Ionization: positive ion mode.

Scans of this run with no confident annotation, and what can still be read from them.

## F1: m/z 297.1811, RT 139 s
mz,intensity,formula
55.0546,17,
80.0496,102,C5H6N+
83.0492,10,
101.0598,55,C5H9O2+ loss of C10H16N2O2
118.0864,13,
150.0915,22,
180.1021,999,C10H14NO2+ loss of C5H11NO2
181.1054,114,
297.1808,102,C15H25N2O4+ precursor
ID: Best ion formula, uncertain: C15H25N2O4+. Another ion of the same compound would help confirm this. (p = 0.79)

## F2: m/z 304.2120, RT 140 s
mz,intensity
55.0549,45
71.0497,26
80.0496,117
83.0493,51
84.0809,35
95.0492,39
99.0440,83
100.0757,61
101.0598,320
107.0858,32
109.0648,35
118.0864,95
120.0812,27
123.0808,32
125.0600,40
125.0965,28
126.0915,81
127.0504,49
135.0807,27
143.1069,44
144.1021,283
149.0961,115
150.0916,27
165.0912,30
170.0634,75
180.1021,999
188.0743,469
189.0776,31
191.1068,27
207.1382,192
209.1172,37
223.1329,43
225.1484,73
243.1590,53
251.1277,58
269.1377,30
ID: Ion formula C15H30NO5+; adduct and structure open. A better scan would help confirm this. Much of the strong signal is not assigned to this ion.

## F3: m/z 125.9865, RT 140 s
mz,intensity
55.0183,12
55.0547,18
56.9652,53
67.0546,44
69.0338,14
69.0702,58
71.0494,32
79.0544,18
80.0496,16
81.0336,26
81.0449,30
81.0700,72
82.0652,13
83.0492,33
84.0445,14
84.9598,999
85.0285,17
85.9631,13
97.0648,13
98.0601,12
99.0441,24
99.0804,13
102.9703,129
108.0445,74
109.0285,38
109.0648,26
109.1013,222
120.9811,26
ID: Probably not a sample metabolite as such: calcium adduct ion, CaC3H4NO2+. (p = 0.79)

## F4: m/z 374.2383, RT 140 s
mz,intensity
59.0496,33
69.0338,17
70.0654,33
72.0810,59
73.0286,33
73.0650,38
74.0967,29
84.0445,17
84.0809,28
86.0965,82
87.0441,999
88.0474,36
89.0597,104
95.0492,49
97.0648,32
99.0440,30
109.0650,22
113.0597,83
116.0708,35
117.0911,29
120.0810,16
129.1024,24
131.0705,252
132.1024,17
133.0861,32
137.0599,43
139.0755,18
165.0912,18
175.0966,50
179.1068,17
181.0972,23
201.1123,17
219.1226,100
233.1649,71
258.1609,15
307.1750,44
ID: By mass alone: 131.0705 C6H11O3+, 113.0597 C6H9O2+, 89.0597 C4H9O2+, 87.0441 C4H7O2+, 86.0965 C5H12N+, 72.0810 C4H10N+.

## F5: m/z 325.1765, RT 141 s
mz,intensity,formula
55.0547,31,C4H7+
70.0654,6,C4H8N+
83.0492,10,C5H7O+
84.0809,15,C5H10N+
86.0964,6,C5H12N+
101.0598,45,C5H9O2+
112.0758,22,C6H10NO+
125.0711,11,C6H9N2O+
126.0551,13,C6H8NO2+ loss of C10H17NO3
130.0865,25,C6H12NO2+ loss of C10H13NO3
140.0709,12,C7H10NO2+ loss of C9H15NO3
163.0865,5,C9H11N2O+ loss of C7H14O4
196.0972,8,C10H14NO3+ loss of C6H11NO2
207.1130,83,C11H15N2O2+ loss of C5H10O3
208.1166,10,
220.0605,8,
225.1233,108,C11H17N2O3+ loss of C5H8O2
226.1270,14,
265.1546,10,C14H21N2O3+ loss of C2H4O2
271.1169,6,
283.1650,5,C14H23N2O4+ loss of C2H2O
307.1511,11,
307.1656,52,C16H23N2O4+ loss of H2O
308.1687,10,
325.1761,999,C16H25N2O5+ precursor
ID: Best ion formula, uncertain: C16H25N2O5+. (p = 0.80)

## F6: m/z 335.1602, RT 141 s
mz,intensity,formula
55.0547,56,C4H7+
59.0496,8,
70.0655,12,
71.0495,10,
72.0810,16,C4H10N+
81.0701,11,
83.0493,25,C5H7O+
84.0809,12,
86.0965,17,C5H12N+
95.0492,12,
97.0648,11,
99.0441,12,
101.0598,68,C5H9O2+
109.0649,11,
110.0714,7,
111.0807,12,
116.0708,11,
120.0809,7,
121.0651,7,
123.0806,14,C8H11O+
125.0962,9,
127.0756,9,
135.0555,43,C7H7N2O+
137.0600,7,
139.0390,9,
139.0754,8,
153.0911,10,
183.1022,9,
189.1025,10,
192.1022,7,
223.1329,10,
235.1077,346,C12H15N2O3+ loss of C5H8O2
236.1113,48,
237.1236,12,
281.1380,15,C15H21O5+ loss of C2H2N2
335.1600,999,C17H23N2O5+ precursor
ID: Ion C17H23N2O5+, likely [M+H]+ of C17H22N2O5; structure open. A better scan would help confirm this. (p = 0.73)

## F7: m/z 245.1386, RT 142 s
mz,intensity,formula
81.0700,185,C6H9+ loss of C6H12O5
86.0965,72,
95.0492,115,C6H7O+ loss of C6H14O4
95.0855,55,C7H11+ loss of C5H10O5
99.0441,210,C5H7O2+ loss of C7H14O3
101.0598,153,C5H9O2+ loss of C7H12O3
105.0700,50,C8H9+ loss of C4H12O5
107.0857,55,C8H11+ loss of C4H10O5
109.0650,112,C7H9O+ loss of C5H12O4
111.0806,75,C7H11O+ loss of C5H10O4
123.0807,67,C8H11O+ loss of C4H10O4
124.0873,74,
129.0548,87,C6H9O3+ loss of C6H12O2
135.0807,50,C9H11O+ loss of C3H10O4
137.0963,52,C9H13O+ loss of C3H8O4
139.0757,58,C8H11O2+ loss of C4H10O3
149.0962,93,C10H13O+ loss of C2H8O4
151.1118,77,C10H15O+ loss of C2H6O4
153.0911,132,C9H13O2+ loss of C3H8O3
163.1118,100,C11H15O+ loss of CH6O4
165.0911,82,C10H13O2+ loss of C2H8O3
167.1068,196,C10H15O2+ loss of C2H6O3
169.0860,64,C9H13O3+ loss of C3H8O2
169.1223,72,C10H17O2+ loss of C2H4O3
179.1067,59,C11H15O2+ loss of CH6O3
181.1224,73,C11H17O2+ loss of CH2O2 + H2O
191.1069,117,C12H15O2+ loss of 3 H2O
193.0866,77,C11H13O3+ loss of CH8O2
193.1226,75,
197.1178,87,C11H17O3+ loss of CH4O2
209.1174,183,C12H17O3+ loss of 2 H2O
211.0969,118,C11H15O4+ loss of CH6O
211.1331,193,
227.0848,999,
227.1277,60,C12H19O4+ loss of H2O
228.0889,118,
ID: Best ion formula, uncertain: C12H21O5+. A better scan would help confirm this. (p = 0.81)

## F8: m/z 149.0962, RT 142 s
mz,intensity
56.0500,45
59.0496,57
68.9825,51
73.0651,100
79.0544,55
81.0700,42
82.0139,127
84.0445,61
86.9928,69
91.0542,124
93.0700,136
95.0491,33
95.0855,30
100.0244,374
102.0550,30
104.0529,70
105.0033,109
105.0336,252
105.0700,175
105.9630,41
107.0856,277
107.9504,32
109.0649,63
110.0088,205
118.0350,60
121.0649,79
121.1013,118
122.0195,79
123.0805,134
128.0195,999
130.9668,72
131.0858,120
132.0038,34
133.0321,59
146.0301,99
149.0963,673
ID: Ion formula C10H13O+; adduct and structure open.

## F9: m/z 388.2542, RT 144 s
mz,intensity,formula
87.0441,36,
89.0597,999,C4H9O2+ (piece *CCOCCO)
90.0631,45,
95.0855,16,
131.0705,13,
133.0862,575,C6H13O3+ (piece *CCOCCOCCO)
134.0895,41,
149.0962,12,
177.1124,147,C8H17O4+ (piece *CCOCCOCCOCCO)
178.1158,13,
207.1381,14,
221.1384,21,
283.1750,22,
327.2013,19,
371.2276,174,C16H35O9+ loss of NH3
372.2310,33,
ID: [M+NH4]+ of C16H34O9, probably Octaethylene glycol, OCCOCCOCCOCCOCCOCCOCCOCCO. Class: Organooxygen compounds. (p = 0.90).
Ranked candidates for C16H34O9 [M+NH4]+: 0.90 Octaethylene glycol, OCCOCCOCCOCCOCCOCCOCCOCCO; 0.10 other

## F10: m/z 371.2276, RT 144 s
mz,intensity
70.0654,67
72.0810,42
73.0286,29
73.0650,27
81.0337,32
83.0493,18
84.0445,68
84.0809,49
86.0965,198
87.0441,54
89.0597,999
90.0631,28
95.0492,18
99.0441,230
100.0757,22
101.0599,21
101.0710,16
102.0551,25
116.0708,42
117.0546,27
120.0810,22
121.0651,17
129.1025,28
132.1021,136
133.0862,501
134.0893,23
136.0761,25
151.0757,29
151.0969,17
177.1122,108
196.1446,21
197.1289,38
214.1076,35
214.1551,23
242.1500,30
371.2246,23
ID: By mass alone: 133.0862 C6H13O3+, 132.1021 C6H14NO2+, 99.0441 C5H7O2+, 89.0597 C4H9O2+, 87.0441 C4H7O2+, 86.0965 C5H12N+, 84.0445 C4H6NO+, 70.0654 C4H8N+. Often a marker: 133.0862 (polyethylene glycol unit), 89.0597 (polyethylene glycol unit), 86.0965 (leucine or isoleucine immonium); isomers are possible.

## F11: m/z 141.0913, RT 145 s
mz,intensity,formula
55.0183,23,
55.0547,25,
56.9427,137,
67.0545,95,C5H7+ loss of C3H6O2
69.0702,31,
70.0654,15,
71.0494,44,C4H7O+ loss of C4H6O
72.0810,15,
72.9374,312,
79.0180,34,
79.0544,220,C6H7+ loss of C2H6O2
80.0578,23,
81.0700,524,C6H9+ loss of C2H4O2
82.0734,42,
85.0649,36,
90.9477,161,
93.0700,17,
95.0492,21,
95.0855,825,C7H11+ loss of CH2O2
96.0889,63,
97.0648,82,C6H9O+ loss of C2H4O
97.9688,20,
98.0965,14,
99.0805,25,
105.0700,136,C8H9+ loss of 2 H2O
106.0734,16,
107.0856,30,
108.9585,14,
113.9638,999,
120.0238,75,
123.0806,384,C8H11O+ loss of H2O
124.0841,43,
125.0962,15,
130.9667,13,
131.9745,206,
141.0913,123,C8H13O2+ precursor
ID: Ion formula C8H13O2+; adduct and structure open. (p = 1.00)

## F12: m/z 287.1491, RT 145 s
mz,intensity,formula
95.0491,74,C6H7O+ loss of C8H16O5
99.0440,184,C5H7O2+ loss of C9H16O4
101.0598,151,C5H9O2+ loss of C9H14O4
105.0700,63,C8H9+ loss of C6H14O6
107.0492,308,C7H7O+ loss of C7H16O5
107.0857,63,C8H11+ loss of C6H12O6
109.0649,79,C7H9O+ loss of C7H14O5
123.0442,101,C7H7O2+ loss of C7H16O4
123.0805,116,C8H11O+ loss of C6H12O5
125.0599,250,C7H9O2+ loss of C7H14O4
127.0392,66,C6H7O3+ loss of C8H16O3
135.0806,159,C9H11O+ loss of C5H12O5
143.1068,66,C8H15O2+ loss of C6H8O4
149.0963,156,C10H13O+ loss of C4H10O5
152.0708,75,
163.0753,470,
165.0912,80,C10H13O2+ loss of C4H10O4
167.0703,820,C9H11O3+ loss of C5H12O3
168.0739,105,
175.0755,69,C11H11O2+ loss of C3H12O4
183.1021,96,C10H15O3+ loss of C4H8O3
189.0914,78,C12H13O2+ loss of C2H10O4
193.0863,359,C11H13O3+ loss of C3H10O3
195.1021,399,C11H15O3+ loss of C3H8O3
207.1017,129,C12H15O3+ loss of C2H8O3
207.1383,263,C13H19O2+ loss of CH4O4
209.1174,256,C12H17O3+ loss of C2H6O3
211.0968,131,C11H15O4+ loss of C3H8O2
213.1126,374,C11H17O4+ loss of C3H6O2
217.0862,91,C13H13O3+ loss of CH10O3
225.1484,66,C13H21O3+ loss of CH2O3
235.0964,370,C13H15O4+ loss of CH8O2
235.1327,129,
253.1070,999,C13H17O5+ loss of CH6O
254.1104,74,
271.1176,433,C13H19O6+ loss of CH4
ID: Ion C14H23O6+, likely [M+H]+ of C14H22O6; structure open. (p = 0.85)

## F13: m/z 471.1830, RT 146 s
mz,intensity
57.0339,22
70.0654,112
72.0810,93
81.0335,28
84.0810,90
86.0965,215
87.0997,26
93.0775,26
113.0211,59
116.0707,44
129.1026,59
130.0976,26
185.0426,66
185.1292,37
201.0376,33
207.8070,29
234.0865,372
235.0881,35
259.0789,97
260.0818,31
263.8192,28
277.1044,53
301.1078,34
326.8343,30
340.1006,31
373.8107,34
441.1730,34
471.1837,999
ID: By mass alone: 130.0976 C5H12N3O+, 129.1026 C6H13N2O+, 116.0707 C5H10NO2+, 86.0965 C5H12N+, 84.0810 C5H10N+, 81.0335 C5H5O+, 72.0810 C4H10N+, 70.0654 C4H8N+, 57.0339 C3H5O+. Often a marker: 86.0965 (leucine or isoleucine immonium), 84.0810 (lysine or pipecolate immonium), 70.0654 (proline immonium); isomers are possible.

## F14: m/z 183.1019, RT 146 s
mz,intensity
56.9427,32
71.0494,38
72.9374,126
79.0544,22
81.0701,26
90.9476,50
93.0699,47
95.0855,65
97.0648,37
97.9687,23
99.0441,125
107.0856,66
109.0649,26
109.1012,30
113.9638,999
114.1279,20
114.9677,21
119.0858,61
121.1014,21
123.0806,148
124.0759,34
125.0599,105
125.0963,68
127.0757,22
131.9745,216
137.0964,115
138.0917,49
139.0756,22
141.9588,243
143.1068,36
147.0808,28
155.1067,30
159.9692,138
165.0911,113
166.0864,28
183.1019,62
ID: Reads as inorganic or metal-containing ion. (p = 0.80)

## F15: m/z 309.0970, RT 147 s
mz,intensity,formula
55.0547,35,
70.0655,37,
71.0494,31,
72.0810,31,
81.0337,59,C5H5O+
83.0493,26,
86.0965,35,
89.0597,82,C4H9O2+
95.0856,29,
99.0442,46,C5H7O2+
101.0599,51,C5H9O2+
109.0650,30,
111.0442,61,C6H7O2+ loss of C9H10O5
115.0391,42,C5H7O3+ loss of C10H10O4
116.0708,24,
123.0807,29,
125.0601,25,
125.0964,33,
129.0549,203,C6H9O3+ loss of C9H8O4
137.0601,30,
139.0393,967,C7H7O3+ loss of C8H10O4
140.0426,94,
149.0963,27,
151.0393,28,
161.0962,25,
163.0390,85,C9H7O3+ loss of C6H10O4
166.1231,27,
181.0497,999,C9H9O4+ loss of C6H8O3
182.0532,111,
209.1179,29,
209.1290,44,
247.1313,36,
291.0866,25,
292.1180,26,
293.1368,24,
309.0961,35,C15H17O7+ precursor
ID: Best ion formula, uncertain: C15H17O7+. (p = 0.88)
